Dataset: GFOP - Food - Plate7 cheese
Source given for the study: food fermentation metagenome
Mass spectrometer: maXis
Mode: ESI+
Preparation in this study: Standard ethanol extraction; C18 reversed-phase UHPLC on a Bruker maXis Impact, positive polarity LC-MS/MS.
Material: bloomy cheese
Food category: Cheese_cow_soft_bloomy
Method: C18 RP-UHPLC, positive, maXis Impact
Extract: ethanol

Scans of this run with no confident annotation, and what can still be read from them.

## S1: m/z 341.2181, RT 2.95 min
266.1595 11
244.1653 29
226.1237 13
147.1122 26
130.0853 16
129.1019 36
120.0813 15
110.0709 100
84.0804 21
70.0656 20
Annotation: [M+H]+ of C16H28N4O4; a weak lead is prolylprolyllysine, NCCCCC(NC(=O)C1CCCN1C(=O)C1CCCN1)C(=O)O or something close to it.
Peak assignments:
  70.0656: C4H8N+
  84.0804: C5H10N+
  110.0709: C5H8N3+
  120.0813: C8H10N+
  130.0853: C6H12NO2+
  147.1122: C6H15N2O2+
  244.1653: C11H22N3O3+
Candidates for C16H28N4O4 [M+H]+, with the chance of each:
  prolylprolyllysine, NCCCCC(NC(=O)C1CCCN1C(=O)C1CCCN1)C(=O)O (20%)
  none of these (80%)

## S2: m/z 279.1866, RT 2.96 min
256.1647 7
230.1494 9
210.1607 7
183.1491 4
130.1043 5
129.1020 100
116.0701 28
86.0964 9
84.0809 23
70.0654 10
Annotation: Fragments with one fitting formula: 86.0964 C5H12N+, 84.0809 C5H10N+, 70.0654 C4H8N+. Formula: undetermined. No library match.

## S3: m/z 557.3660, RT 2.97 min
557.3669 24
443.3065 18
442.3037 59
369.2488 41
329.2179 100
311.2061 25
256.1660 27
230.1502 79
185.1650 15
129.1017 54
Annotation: [M+H]+ of C26H48N6O7; a weak lead is CCC(C)C(NC(=O)C(NC(=O)C(CCCCN)NC(=O)C(N)C(C)O)C(C)C)C(=O)N1CCCC1C(=O)O or something close to it.
Peak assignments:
  185.1650: C10H21N2O+
  230.1502: C10H20N3O3+
  256.1660: C12H22N3O3+
  329.2179: C15H29N4O4+
  369.2488: C18H33N4O4+
  557.3669: C26H49N6O7+ precursor
Candidates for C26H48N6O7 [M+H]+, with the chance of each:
  CCC(C)C(NC(=O)C(NC(=O)C(CCCCN)NC(=O)C(N)C(C)O)C(C)C)C(=O)N1CCCC1C(=O)O (16%)
  none of these (84%)

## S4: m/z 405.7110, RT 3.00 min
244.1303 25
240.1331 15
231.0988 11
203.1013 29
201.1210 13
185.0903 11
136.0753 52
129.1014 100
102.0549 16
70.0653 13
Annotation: Fragments with one fitting formula: 136.0753 C8H10NO+, 102.0549 C4H8NO2+, 70.0653 C4H8N+. Formula: undetermined. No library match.

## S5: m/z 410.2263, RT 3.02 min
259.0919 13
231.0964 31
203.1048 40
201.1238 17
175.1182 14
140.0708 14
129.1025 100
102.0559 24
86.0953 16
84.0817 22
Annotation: Fragments with one fitting formula: 140.0708 C7H10NO2+. Formula: undetermined. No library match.

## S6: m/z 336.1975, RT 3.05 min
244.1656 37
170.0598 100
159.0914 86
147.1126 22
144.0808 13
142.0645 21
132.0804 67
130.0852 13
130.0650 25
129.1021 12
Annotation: Fragments with one fitting formula: 144.0808 C10H10N+, 132.0804 C9H10N+, 130.0650 C9H8N+. Formula: undetermined. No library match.

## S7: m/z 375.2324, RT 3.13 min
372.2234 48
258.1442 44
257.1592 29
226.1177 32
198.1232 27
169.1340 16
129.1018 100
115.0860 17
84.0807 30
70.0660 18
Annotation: Fragments with one fitting formula: 169.1340 C9H17N2O+, 115.0860 C5H11N2O+, 84.0807 C5H10N+. Formula: undetermined. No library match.

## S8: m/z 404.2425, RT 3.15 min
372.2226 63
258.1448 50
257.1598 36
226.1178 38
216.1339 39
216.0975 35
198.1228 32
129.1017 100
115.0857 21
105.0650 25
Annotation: Fragments with one fitting formula: 115.0857 C5H11N2O+, 105.0650 C3H9N2O2+. Formula: undetermined. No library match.

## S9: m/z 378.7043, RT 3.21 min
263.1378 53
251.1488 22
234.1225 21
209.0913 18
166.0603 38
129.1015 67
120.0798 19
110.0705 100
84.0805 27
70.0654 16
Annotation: Fragments with one fitting formula: 120.0798 C8H10N+, 110.0705 C5H8N3+, 84.0805 C5H10N+, 70.0654 C4H8N+. Formula: undetermined. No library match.

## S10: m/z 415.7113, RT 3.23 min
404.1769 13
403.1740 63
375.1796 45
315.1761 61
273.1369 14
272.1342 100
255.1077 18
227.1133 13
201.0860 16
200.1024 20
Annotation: Formula: undetermined. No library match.

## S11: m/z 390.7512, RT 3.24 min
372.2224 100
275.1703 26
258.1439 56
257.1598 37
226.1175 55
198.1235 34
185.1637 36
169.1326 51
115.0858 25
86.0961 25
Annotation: Fragments with one fitting formula: 115.0858 C5H11N2O+, 86.0961 C5H12N+. Formula: undetermined. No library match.

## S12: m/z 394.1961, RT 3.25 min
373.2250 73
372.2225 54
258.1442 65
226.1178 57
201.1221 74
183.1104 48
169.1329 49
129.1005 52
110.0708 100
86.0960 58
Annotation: Likely Glu-Val-Phe, CC(C)C(NC(=O)C(N)CCC(=O)O)C(=O)NC(Cc1ccccc1)C(=O)O or a close isomer (C19H27N3O6, [M+H]+). A better scan would help confirm this.
Peak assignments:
  86.0960: C5H12N+
  110.0708: C5H8N3+
  169.1329: C9H17N2O+
  201.1221: C9H17N2O3+
  226.1178: C10H16N3O3+
  258.1442: C11H20N3O4+
Candidates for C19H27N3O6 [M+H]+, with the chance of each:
  Glu-Val-Phe, CC(C)C(NC(=O)C(N)CCC(=O)O)C(=O)NC(Cc1ccccc1)C(=O)O (77%)
  none of these (23%)

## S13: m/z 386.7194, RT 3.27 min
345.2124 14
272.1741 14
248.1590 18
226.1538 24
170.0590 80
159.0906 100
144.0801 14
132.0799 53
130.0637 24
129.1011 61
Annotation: Fragments with one fitting formula: 144.0801 C10H10N+, 132.0799 C9H10N+. Formula: undetermined. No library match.

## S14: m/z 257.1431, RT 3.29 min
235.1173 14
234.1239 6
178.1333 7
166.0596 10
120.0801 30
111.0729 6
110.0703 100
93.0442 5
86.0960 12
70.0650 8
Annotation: Fragments with one fitting formula: 120.0801 C8H10N+, 93.0442 C5H5N2+, 86.0960 C5H12N+, 70.0650 C4H8N+. Formula: undetermined. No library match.

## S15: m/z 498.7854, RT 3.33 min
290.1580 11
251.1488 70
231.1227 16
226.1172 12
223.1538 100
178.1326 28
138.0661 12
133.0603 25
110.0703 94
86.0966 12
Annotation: Fragments with one fitting formula: 138.0661 C6H8N3O+, 86.0966 C5H12N+. Formula: undetermined. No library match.

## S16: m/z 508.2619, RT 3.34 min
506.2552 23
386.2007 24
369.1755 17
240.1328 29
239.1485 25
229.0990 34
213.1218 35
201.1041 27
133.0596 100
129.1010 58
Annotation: Formula: undetermined. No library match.

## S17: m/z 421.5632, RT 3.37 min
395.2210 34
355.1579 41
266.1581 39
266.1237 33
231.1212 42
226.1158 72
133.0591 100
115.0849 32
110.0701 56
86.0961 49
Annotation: Fragments with one fitting formula: 86.0961 C5H12N+. Formula: undetermined. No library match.

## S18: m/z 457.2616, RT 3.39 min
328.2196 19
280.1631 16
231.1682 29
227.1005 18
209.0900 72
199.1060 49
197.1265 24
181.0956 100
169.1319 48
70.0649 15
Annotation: Losses from the precursor: C5H7NO3 to 328.2196. Fragments with one fitting formula: 70.0649 C4H8N+. Formula: undetermined. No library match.

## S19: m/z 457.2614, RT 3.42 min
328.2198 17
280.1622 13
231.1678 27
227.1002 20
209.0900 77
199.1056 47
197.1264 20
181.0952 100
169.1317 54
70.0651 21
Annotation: Losses from the precursor: C5H7NO3 to 328.2198. Fragments with one fitting formula: 70.0651 C4H8N+. Formula: undetermined. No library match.

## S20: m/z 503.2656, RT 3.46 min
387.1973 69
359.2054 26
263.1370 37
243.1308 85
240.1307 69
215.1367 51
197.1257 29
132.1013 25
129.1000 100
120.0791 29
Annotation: Formula: undetermined. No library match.

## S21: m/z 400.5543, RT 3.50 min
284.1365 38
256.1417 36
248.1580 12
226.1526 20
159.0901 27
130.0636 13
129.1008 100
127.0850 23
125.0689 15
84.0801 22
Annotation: Fragments with one fitting formula: 84.0801 C5H10N+. Formula: undetermined. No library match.

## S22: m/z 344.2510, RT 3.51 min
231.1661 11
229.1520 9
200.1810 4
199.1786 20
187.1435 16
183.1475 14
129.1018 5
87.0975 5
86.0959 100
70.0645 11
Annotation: Fragments with one fitting formula: 86.0959 C5H12N+, 70.0645 C4H8N+. Formula: undetermined. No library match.

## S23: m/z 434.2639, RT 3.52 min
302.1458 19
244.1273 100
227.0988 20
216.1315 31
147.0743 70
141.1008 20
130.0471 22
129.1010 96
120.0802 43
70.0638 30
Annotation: Fragments with one fitting formula: 120.0802 C8H10N+. Formula: undetermined. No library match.

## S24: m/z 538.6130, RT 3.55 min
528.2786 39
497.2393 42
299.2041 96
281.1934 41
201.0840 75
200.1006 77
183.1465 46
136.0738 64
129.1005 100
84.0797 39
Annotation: Formula: undetermined. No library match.

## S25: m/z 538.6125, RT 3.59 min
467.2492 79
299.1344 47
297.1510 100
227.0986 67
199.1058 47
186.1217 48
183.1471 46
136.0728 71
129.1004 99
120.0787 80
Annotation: Formula: undetermined. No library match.

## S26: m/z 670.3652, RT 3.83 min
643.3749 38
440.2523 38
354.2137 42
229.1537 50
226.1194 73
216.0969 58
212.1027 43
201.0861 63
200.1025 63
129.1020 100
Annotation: Formula: undetermined. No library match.

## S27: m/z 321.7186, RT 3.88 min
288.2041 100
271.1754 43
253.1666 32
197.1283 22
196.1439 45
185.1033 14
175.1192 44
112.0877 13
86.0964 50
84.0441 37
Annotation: Fragments with one fitting formula: 86.0964 C5H12N+, 84.0441 C4H6NO+. Formula: undetermined. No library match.

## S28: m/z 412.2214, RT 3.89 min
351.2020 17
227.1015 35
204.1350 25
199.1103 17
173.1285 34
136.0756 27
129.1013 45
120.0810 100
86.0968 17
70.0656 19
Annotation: Fragments with one fitting formula: 173.1285 C8H17N2O2+, 136.0756 C8H10NO+, 120.0810 C8H10N+, 86.0968 C5H12N+, 70.0656 C4H8N+. Formula: undetermined. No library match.

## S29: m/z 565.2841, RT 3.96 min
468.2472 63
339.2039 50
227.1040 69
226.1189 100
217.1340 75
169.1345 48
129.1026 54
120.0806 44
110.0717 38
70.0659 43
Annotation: Fragments with one fitting formula: 120.0806 C8H10N+. Formula: undetermined. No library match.

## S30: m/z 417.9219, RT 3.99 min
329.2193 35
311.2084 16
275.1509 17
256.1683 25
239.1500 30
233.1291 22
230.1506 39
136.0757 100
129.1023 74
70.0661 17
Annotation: Fragments with one fitting formula: 136.0757 C8H10NO+. Formula: undetermined. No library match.
